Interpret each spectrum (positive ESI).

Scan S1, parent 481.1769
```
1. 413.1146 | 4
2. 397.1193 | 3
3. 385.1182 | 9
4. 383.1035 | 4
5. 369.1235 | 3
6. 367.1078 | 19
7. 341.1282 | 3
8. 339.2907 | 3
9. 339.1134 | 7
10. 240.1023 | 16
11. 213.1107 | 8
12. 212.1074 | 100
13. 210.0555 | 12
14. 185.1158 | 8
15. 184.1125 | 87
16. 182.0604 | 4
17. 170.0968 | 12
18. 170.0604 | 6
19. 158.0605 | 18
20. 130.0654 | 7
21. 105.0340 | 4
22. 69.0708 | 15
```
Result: Low-mass fragments fit 170.0968 C12H12N+, 130.0654 C9H8N+. Formula: undetermined. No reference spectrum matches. RT = 2614 s

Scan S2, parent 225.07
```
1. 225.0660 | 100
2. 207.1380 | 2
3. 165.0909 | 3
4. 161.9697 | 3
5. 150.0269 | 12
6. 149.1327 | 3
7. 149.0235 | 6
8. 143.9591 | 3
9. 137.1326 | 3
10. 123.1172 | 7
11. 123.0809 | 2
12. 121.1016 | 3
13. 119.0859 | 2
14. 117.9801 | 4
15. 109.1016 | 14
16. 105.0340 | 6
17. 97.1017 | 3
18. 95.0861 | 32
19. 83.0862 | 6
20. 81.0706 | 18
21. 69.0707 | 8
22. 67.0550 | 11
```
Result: Low-mass fragments fit 123.0809 C8H11O+, 121.1016 C9H13+, 119.0859 C9H11+, 109.1016 C8H13+, 97.1017 C7H13+, 95.0861 C7H11+. Formula: undetermined. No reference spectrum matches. RT = 2561 s

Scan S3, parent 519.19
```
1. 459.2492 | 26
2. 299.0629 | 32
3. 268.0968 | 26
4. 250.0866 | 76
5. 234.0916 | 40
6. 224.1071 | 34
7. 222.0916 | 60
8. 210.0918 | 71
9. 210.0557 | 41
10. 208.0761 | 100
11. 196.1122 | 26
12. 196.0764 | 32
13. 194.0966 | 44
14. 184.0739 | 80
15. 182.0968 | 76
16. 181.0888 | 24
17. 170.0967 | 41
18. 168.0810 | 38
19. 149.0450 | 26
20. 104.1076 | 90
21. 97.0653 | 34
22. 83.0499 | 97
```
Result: Low-mass fragments fit 170.0967 C12H12N+, 149.0450 C5H9O5+, 104.1076 C5H14NO+, 97.0653 C6H9O+. Formula: undetermined. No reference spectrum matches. RT = 2564 s

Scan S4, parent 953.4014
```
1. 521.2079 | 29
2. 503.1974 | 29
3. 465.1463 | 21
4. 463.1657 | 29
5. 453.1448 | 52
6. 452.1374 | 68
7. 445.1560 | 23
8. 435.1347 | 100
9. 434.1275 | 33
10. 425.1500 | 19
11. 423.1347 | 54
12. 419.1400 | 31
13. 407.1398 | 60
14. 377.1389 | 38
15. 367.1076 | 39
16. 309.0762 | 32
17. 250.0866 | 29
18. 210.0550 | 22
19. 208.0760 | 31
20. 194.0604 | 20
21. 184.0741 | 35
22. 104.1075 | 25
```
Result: Low-mass fragments fit 104.1075 C5H14NO+. Formula: undetermined. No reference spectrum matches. RT = 2610 s

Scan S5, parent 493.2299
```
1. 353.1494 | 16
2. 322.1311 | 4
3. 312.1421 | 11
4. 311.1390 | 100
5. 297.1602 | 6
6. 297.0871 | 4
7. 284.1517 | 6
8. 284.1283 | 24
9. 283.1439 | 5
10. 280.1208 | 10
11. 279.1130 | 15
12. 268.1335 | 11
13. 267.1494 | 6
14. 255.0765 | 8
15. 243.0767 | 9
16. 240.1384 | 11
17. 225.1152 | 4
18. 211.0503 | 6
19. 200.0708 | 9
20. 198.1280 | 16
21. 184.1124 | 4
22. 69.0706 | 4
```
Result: Formula: undetermined. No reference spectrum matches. RT = 2618 s

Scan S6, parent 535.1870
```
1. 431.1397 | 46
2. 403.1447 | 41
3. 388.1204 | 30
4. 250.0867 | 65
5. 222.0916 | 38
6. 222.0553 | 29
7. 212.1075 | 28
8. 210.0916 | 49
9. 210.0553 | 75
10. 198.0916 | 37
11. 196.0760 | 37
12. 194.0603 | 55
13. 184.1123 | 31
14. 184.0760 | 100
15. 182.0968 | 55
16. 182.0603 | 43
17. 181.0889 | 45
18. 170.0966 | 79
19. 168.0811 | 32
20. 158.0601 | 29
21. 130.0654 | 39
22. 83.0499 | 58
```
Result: Low-mass fragments fit 170.0966 C12H12N+, 130.0654 C9H8N+. Formula: undetermined. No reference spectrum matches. RT = 2596 s

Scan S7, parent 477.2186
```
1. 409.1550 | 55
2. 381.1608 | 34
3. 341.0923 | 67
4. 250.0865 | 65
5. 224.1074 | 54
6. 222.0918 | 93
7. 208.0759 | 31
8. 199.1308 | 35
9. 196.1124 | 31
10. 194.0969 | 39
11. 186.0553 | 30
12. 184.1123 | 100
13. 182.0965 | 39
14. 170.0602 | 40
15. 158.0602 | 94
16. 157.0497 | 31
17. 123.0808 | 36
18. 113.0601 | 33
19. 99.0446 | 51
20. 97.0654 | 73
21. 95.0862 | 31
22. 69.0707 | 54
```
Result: Low-mass fragments fit 157.0497 C7H9O4+, 123.0808 C8H11O+, 113.0601 C6H9O2+, 99.0446 C5H7O2+, 97.0654 C6H9O+, 95.0862 C7H11+. Formula: undetermined. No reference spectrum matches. RT = 2562 s

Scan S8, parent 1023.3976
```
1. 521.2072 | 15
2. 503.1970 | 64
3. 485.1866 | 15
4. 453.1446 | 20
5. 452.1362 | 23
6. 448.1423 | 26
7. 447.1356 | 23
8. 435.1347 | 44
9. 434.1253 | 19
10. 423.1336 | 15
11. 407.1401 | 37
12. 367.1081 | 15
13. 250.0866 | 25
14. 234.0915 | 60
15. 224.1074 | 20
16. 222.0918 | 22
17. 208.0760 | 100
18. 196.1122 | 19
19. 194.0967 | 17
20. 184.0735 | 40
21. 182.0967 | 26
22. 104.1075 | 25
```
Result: Low-mass fragments fit 104.1075 C5H14NO+. Formula: undetermined. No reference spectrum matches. RT = 2609 s

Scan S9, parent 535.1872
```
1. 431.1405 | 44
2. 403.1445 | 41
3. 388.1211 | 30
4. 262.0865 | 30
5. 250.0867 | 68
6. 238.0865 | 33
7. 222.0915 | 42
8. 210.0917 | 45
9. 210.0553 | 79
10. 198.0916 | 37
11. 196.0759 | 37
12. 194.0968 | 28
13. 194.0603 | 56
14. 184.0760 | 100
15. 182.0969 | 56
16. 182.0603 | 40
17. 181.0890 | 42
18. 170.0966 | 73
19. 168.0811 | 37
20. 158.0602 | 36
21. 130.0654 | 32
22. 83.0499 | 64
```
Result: Low-mass fragments fit 170.0966 C12H12N+, 130.0654 C9H8N+. Formula: undetermined. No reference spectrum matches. RT = 2553 s

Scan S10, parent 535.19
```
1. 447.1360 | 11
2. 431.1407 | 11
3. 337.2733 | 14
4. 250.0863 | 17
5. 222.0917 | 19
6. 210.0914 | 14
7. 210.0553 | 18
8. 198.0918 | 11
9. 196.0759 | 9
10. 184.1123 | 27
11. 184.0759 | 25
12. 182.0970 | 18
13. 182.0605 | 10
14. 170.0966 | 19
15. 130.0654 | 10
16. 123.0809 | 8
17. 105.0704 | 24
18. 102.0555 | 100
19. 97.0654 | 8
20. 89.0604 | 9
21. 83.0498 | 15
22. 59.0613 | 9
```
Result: Low-mass fragments fit 170.0966 C12H12N+, 130.0654 C9H8N+, 123.0809 C8H11O+, 105.0704 C8H9+, 102.0555 C4H8NO2+, 97.0654 C6H9O+. Formula: undetermined. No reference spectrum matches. RT = 2617 s

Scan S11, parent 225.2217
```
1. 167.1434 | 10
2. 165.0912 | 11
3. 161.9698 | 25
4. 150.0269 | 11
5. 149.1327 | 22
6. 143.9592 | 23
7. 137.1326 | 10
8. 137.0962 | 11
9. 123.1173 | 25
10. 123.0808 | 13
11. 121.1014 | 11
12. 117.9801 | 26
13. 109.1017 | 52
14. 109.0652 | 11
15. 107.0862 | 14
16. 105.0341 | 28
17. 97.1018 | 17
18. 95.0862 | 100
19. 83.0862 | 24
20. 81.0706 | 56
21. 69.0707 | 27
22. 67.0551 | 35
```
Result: Low-mass fragments fit 167.1434 C11H19O+, 137.1326 C10H17+, 123.1173 C9H15+, 109.1017 C8H13+, 97.1018 C7H13+, 95.0862 C7H11+. Formula: undetermined. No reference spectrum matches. RT = 2572 s

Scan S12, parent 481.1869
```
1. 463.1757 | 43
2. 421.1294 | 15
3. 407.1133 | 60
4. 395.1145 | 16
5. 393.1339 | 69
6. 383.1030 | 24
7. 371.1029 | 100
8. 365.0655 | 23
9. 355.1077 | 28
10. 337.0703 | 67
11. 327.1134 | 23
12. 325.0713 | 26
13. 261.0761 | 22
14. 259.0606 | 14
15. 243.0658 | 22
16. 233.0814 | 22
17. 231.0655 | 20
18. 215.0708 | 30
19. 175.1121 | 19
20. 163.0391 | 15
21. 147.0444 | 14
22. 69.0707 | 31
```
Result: Likely metal adduct ion. Estimated probability 0.56. RT = 2551 s

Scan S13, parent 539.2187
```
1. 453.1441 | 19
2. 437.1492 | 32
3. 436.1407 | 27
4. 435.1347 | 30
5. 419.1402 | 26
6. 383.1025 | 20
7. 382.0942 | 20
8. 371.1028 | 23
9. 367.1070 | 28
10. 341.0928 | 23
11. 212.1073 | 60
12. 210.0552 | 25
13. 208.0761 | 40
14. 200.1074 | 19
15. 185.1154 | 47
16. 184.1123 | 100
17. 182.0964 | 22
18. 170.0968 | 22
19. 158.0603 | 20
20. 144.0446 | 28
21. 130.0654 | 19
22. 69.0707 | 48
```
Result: Low-mass fragments fit 170.0968 C12H12N+, 130.0654 C9H8N+. Formula: undetermined. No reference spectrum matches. RT = 2597 s

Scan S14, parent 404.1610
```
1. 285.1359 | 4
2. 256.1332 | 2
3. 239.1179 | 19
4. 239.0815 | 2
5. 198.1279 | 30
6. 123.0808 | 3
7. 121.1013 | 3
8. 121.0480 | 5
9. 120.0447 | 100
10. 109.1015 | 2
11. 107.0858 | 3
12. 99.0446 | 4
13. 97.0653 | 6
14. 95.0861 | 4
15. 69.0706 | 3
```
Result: Low-mass fragments fit 97.0653 C6H9O+. Formula: undetermined. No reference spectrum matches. RT = 2612 s

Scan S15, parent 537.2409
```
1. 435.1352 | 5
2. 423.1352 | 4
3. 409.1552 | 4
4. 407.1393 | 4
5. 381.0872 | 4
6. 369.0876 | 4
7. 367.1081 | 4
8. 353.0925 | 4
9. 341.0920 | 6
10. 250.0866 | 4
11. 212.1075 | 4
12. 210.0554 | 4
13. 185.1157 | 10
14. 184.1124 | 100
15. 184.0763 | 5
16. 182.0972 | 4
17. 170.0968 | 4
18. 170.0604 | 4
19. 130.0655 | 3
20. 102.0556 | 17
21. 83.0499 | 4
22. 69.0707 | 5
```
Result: Low-mass fragments fit 102.0556 C4H8NO2+. Formula: undetermined. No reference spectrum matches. RT = 2602 s

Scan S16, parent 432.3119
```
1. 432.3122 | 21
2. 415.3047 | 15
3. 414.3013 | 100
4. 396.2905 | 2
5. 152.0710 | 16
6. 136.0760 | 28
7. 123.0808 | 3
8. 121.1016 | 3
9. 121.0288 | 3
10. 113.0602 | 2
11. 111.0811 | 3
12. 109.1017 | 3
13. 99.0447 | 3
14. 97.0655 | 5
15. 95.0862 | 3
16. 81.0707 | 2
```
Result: Low-mass fragments fit 152.0710 C8H10NO2+, 136.0760 C8H10NO+. Formula: undetermined. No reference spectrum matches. RT = 2565 s

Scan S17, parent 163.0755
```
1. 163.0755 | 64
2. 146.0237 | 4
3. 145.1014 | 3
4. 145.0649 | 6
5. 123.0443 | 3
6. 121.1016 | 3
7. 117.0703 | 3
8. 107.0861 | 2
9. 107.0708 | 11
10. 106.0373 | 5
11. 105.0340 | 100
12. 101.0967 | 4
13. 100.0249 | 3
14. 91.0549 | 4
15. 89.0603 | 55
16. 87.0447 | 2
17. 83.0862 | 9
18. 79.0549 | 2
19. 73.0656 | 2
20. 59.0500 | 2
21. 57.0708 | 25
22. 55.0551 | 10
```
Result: Low-mass fragments fit 89.0603 C4H9O2+. Formula: undetermined. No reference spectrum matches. RT = 2593 s

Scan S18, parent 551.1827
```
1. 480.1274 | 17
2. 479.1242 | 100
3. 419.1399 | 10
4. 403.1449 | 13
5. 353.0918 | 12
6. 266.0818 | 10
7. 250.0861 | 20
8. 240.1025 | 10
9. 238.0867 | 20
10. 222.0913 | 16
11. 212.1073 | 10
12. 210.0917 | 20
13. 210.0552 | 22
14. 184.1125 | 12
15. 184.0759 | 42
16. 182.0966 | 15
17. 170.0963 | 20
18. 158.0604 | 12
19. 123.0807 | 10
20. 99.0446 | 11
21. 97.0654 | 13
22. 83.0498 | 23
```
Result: Low-mass fragments fit 123.0807 C8H11O+, 99.0446 C5H7O2+, 97.0654 C6H9O+, 83.0498 C5H7O+. Formula: undetermined. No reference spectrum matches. RT = 2545 s

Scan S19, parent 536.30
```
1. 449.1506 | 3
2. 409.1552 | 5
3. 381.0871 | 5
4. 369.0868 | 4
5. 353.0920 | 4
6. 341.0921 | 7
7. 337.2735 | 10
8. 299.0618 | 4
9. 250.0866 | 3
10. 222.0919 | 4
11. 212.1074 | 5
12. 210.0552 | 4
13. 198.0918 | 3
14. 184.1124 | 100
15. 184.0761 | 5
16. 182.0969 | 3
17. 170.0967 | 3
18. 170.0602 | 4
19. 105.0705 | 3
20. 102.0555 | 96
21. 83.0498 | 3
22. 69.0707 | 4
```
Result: Low-mass fragments fit 102.0555 C4H8NO2+. Formula: undetermined. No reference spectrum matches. RT = 2619 s

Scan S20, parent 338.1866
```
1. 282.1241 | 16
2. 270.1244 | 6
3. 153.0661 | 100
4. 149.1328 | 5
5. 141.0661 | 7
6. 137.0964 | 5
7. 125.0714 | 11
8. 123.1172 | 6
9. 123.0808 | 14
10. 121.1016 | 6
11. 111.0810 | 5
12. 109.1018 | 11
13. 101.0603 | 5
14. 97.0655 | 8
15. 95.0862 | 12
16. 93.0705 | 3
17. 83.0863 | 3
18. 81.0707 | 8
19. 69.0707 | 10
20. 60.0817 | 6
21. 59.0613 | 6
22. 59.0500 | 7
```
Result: Low-mass fragments fit 153.0661 C7H9N2O2+, 149.1328 C11H17+, 141.0661 C6H9N2O2+, 137.0964 C9H13O+, 125.0714 C6H9N2O+, 123.1172 C9H15+, 123.0808 C8H11O+, 121.1016 C9H13+, 111.0810 C7H11O+, 109.1018 C8H13+, 101.0603 C5H9O2+, 97.0655 C6H9O+. Formula: undetermined. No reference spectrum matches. RT = 2587 s

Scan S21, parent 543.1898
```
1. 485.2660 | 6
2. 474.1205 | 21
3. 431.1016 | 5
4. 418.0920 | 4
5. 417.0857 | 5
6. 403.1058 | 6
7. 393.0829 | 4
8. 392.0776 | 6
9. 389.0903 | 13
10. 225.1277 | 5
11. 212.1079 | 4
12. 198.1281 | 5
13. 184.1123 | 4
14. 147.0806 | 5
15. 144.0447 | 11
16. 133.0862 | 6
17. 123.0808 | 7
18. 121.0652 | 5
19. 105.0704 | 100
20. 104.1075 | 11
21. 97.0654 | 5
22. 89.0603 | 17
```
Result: Low-mass fragments fit 133.0862 C6H13O3+, 123.0808 C8H11O+, 121.0652 C8H9O+, 105.0704 C8H9+, 104.1075 C5H14NO+, 89.0603 C4H9O2+. Formula: undetermined. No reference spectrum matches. RT = 2616 s

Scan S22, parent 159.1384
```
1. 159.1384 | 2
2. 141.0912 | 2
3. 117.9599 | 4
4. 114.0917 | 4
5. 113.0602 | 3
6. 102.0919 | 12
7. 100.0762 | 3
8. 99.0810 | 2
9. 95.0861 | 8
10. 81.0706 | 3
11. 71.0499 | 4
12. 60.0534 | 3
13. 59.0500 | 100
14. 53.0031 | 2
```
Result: Low-mass fragments fit 102.0919 C5H12NO+. Formula: undetermined. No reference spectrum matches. RT = 2579 s

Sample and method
Organism: Aspergillus terreus
Acquired on: Q Exactive
Data set: FAC-MS A terreus
